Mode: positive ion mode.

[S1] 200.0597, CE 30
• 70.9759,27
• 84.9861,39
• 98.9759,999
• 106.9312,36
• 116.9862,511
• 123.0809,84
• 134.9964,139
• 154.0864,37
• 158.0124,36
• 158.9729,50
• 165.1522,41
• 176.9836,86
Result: Likely calcium adduct ion: CaC7H14NO3+. The spectrum may be mixed. Eluted at 4.8 min.

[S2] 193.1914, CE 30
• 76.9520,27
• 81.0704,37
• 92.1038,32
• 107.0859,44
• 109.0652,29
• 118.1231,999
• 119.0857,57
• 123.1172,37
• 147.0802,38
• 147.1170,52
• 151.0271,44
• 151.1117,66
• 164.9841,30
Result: By mass alone: 118.1231 C6H16NO+. Formula: undetermined. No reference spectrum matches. The spectrum may be mixed. Eluted at 4.8 min.

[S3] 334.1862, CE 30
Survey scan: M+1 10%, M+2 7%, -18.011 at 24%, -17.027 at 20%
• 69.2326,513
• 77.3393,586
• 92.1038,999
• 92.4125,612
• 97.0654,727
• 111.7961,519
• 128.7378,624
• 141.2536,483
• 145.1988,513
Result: The ion is C15H28NO7+. This scan alone may not settle the call. Much of the strong signal is not assigned to this ion. Eluted at 4.8 min.

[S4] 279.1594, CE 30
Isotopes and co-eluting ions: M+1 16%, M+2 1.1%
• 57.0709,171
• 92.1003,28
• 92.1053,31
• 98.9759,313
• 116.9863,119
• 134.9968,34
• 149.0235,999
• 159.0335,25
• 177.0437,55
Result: Tentatively MEHP, CCCCC(CC)COC(=O)c1ccccc1C(=O)O (C16H22O4, [M+H]+). Class: Benzene and substituted derivatives. Eluted at 4.8 min.
Peak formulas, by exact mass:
- m/z 57.0709 C4H9+
- m/z 149.0235 C8H5O3+
Possible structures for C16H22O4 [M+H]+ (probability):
- 0.55 MEHP, CCCCC(CC)COC(=O)c1ccccc1C(=O)O
- 0.08 Dibutyl phthalate, CCCCOC(=O)c1ccccc1C(=O)OCCCC
- 0.06 Octyl hydrogen phthalate, CCCCCCCCOC(=O)c1ccccc1C(=O)O
- 0.04 Diisobutyl phthalate, CC(C)COC(=O)c1ccccc1C(=O)OCC(C)C
- 0.27 something else

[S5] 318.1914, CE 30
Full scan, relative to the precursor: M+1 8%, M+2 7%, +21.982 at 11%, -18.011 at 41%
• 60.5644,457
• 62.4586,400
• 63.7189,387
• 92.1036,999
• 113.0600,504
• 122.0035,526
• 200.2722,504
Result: Ion formula probably C15H28NO6+. This scan alone may not settle the call. Much of the strong signal is not assigned to this ion. Eluted at 4.8 min.

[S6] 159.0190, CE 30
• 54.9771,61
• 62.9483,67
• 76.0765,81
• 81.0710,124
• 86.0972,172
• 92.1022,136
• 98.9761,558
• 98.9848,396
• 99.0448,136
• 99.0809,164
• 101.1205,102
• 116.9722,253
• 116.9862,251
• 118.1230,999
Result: Formula: undetermined. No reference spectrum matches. The spectrum may be mixed. Eluted at 4.8 min.

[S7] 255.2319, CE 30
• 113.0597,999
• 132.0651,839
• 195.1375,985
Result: Ion formula probably C16H31O2+. The spectrum may be mixed. Eluted at 4.8 min.

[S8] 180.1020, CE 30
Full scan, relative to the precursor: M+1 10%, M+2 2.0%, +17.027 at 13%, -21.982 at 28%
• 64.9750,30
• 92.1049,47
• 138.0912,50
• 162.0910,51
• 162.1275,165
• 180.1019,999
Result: Likely formula C10H13NO2 ([M+H]+, ion C10H14NO2+). Eluted at 4.8 min.

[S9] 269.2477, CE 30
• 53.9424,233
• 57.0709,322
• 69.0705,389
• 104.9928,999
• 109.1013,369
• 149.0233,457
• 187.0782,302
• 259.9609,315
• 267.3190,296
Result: Ion formula probably C17H33O2+. Much of the strong signal is not assigned to this ion. The spectrum may be mixed. Eluted at 4.8 min.

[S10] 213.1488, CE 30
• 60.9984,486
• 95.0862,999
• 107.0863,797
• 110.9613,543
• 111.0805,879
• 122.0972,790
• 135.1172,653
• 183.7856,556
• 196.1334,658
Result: Ion formula probably C12H21O3+. The spectrum may be mixed. Eluted at 4.8 min.
Peak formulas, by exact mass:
- m/z 95.0862 C7H11+
- m/z 107.0863 C8H11+
- m/z 111.0805 C7H11O+
- m/z 135.1172 C10H15+ (loss of C2H6O3)
Possible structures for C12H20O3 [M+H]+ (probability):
- 0.14 2-[(1S,3S)-3-acetyl-2,2-dimethylcyclobutyl]ethyl acetate, CC(=O)OCCC1CC(C(C)=O)C1(C)C
- 0.05 C=CC1(C)C(C)CCC(O)C1C(=O)OC
- 0.04 (5-ethyl-4-methyl-2-prop-2-enyloxolan-3-yl) acetate, C=CCC1OC(CC)C(C)C1OC(C)=O
- 0.77 something else

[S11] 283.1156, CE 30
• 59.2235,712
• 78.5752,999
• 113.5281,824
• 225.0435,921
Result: Ion formula probably C12H20NaO6+. This ion alone may not settle the call. Much of the strong signal is not assigned to this ion. The spectrum may be mixed. Eluted at 4.8 min.

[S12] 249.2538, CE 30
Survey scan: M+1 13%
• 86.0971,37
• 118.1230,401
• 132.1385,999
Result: By mass alone: 132.1385 C7H18NO+, 118.1230 C6H16NO+. Formula: undetermined. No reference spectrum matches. Eluted at 4.9 min.

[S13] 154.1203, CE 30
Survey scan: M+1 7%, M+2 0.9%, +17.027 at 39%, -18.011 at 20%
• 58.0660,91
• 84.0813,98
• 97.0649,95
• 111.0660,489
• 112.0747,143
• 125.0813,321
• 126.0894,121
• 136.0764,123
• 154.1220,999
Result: Ion formula probably C7H17NNaO+. This scan alone may not settle the call. Eluted at 4.9 min.
Peak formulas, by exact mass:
- m/z 58.0660 C3H8N+ (loss of C4H9NaO)
- m/z 84.0813 C5H10N+ (loss of C2H7NaO)
- m/z 112.0747 C4H11NNaO+ (loss of C3H6)
- m/z 126.0894 C5H13NNaO+ (loss of C2H4)
- m/z 154.1220 C7H17NNaO+ (precursor)
Possible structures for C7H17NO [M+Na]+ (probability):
- 0.18 N,N-diethylpropan-2-amine oxide, CC[N+]([O-])(CC)C(C)C
- 0.05 N,N-diethylpropan-1-amine oxide, CCC[N+]([O-])(CC)CC (in silico)
- 0.77 something else

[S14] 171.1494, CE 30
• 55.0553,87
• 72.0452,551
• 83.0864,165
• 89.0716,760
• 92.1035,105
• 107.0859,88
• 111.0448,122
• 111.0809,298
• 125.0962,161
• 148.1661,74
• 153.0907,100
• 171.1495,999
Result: Tentatively 3-Cyclohexyl-1,1-dimethylurea, CN(C)C(=O)NC1CCCCC1 (C9H18N2O, [M+H]+). The spectrum may be mixed. Eluted at 4.9 min.
Peak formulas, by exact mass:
- m/z 55.0553 C4H7+
- m/z 72.0452 C3H6NO+ (loss of C6H13N)
- m/z 83.0864 C6H11+ (loss of C3H8N2O)
- m/z 89.0716 C3H9N2O+ (loss of C6H10)
- m/z 107.0859 C8H11+ (loss of CH8N2O)
- m/z 111.0809 C7H11O+ (loss of C2H8N2)
- m/z 125.0962 C8H13O+ (loss of CH6N2)
- m/z 171.1495 C9H19N2O+ (precursor)
Possible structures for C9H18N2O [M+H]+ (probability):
- 0.63 3-Cyclohexyl-1,1-dimethylurea, CN(C)C(=O)NC1CCCCC1
- 0.37 something else

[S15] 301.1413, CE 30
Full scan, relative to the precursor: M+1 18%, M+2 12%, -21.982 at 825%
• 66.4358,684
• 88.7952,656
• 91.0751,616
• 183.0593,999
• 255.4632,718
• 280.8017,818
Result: Ion formula probably C16H22NaO4+. Much of the strong signal is not assigned to this ion. Eluted at 4.9 min.

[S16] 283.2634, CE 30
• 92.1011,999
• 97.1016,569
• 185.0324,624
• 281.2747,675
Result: Ion formula probably C18H35O2+. Much of the strong signal is not assigned to this ion. The spectrum may be mixed. Eluted at 4.9 min.

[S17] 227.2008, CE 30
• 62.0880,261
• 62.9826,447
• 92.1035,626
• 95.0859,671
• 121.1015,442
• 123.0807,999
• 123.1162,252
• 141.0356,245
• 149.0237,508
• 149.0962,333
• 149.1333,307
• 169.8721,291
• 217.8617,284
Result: Ion formula probably C14H27O2+. Much of the strong signal is not assigned to this ion. The spectrum may be mixed. Eluted at 4.9 min.

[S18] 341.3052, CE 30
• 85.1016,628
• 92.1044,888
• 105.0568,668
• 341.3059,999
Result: Ion formula probably C21H41O3+. This scan alone may not settle the call. The spectrum may be mixed. Eluted at 4.9 min.

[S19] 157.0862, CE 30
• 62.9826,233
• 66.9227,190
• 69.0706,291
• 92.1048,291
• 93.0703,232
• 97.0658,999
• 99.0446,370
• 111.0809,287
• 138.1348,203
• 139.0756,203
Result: Likely formula C8H12O3 ([M+H]+, ion C8H13O3+). The spectrum may be mixed. Eluted at 4.9 min.
Peak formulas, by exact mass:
- m/z 69.0706 C5H9+ (loss of C3H4O3)
- m/z 93.0703 C7H9+ (loss of CH2O2 + H2O)
- m/z 97.0658 C6H9O+ (loss of C2H4O2)
- m/z 99.0446 C5H7O2+ (loss of C3H6O)
- m/z 111.0809 C7H11O+ (loss of CH2O2)
- m/z 139.0756 C8H11O2+ (loss of H2O)

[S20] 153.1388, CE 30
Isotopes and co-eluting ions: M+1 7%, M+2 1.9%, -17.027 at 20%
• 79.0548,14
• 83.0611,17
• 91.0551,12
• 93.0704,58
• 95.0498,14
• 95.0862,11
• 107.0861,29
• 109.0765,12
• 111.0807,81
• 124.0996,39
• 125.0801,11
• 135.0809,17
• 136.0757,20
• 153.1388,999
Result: Ion formula probably C9H17N2+. Eluted at 4.9 min.
Peak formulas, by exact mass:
- m/z 79.0548 C6H7+ (loss of C3H10N2)
- m/z 83.0611 C4H7N2+ (loss of C5H10)
- m/z 93.0704 C7H9+ (loss of C2H8N2)
- m/z 95.0862 C7H11+ (loss of C2H6N2)
- m/z 107.0861 C8H11+ (loss of CH6N2)
- m/z 109.0765 C6H9N2+ (loss of C3H8)
- m/z 153.1388 C9H17N2+ (precursor)

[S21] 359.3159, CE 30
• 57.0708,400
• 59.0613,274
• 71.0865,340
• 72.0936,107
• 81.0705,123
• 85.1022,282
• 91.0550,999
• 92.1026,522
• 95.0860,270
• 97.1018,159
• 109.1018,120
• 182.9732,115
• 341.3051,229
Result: Likely the lipid MG 18:0 (C21H42O4, [M+H]+). The spectrum may be mixed. Eluted at 4.9 min.
Peak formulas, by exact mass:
- m/z 57.0708 C4H9+
- m/z 71.0865 C5H11+
- m/z 81.0705 C6H9+
- m/z 85.1022 C6H13+
- m/z 91.0550 C7H7+
- m/z 95.0860 C7H11+
- m/z 97.1018 C7H13+
- m/z 109.1018 C8H13+
- m/z 341.3051 C21H41O3+ (loss of H2O)

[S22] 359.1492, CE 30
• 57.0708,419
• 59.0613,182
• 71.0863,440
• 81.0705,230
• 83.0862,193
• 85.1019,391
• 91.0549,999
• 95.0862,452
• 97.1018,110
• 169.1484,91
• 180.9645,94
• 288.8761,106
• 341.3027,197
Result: Ion formula probably C20H23O6+. This ion alone may not settle the call. The spectrum may be mixed. Eluted at 4.9 min.
Peak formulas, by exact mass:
- m/z 57.0708 C4H9+
- m/z 71.0863 C5H11+
- m/z 81.0705 C6H9+
- m/z 83.0862 C6H11+
- m/z 85.1019 C6H13+
- m/z 91.0549 C7H7+
- m/z 95.0862 C7H11+
- m/z 97.1018 C7H13+

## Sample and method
Organism or sample type: Homo sapiens
MS platform: Thermo Q Exactive Orbitrap
Extract: methanol
Method: positive ion mode, C18 reversed phase
Strain: A375
Material: melanoma cells
Sample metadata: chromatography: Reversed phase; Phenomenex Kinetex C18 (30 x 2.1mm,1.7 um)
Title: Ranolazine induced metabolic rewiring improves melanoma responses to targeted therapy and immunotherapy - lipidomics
